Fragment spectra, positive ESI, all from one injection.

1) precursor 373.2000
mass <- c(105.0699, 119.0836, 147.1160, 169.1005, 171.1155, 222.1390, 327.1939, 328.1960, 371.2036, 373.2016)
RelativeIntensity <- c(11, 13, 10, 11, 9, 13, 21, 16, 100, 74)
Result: Neutral losses: CH2O2 to 327.1939. Low-mass fragments fit 171.1155 C13H15+, 169.1005 C13H13+, 147.1160 C11H15+, 105.0699 C8H9+. Formula: undetermined. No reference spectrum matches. Retention 179 s.

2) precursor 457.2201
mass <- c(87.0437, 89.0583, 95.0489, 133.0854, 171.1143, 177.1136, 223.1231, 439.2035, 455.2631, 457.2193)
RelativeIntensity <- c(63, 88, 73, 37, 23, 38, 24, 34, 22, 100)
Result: Best ion formula, uncertain: C26H33O7+. A better scan would help confirm this. Retention 181 s.

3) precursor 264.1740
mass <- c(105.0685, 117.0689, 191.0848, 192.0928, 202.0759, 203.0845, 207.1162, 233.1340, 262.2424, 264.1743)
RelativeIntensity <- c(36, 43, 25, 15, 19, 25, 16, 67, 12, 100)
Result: Composition C19H22N+; not identified further. Retention 198 s.

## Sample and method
Sample origin: Homo sapiens
Instrument: maXis
Preparation in this study: Swab heads extracted with 90% ethanol, sonicated, dried and resuspended; RP-HPLC (Kinetex C18) with Bruker Impact HD qTOF, positive ESI, data-dependent MS/MS, 13 min gradient.
Run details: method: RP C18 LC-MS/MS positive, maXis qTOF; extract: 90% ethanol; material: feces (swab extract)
Dataset: AMG 500 antibiotics 09222016
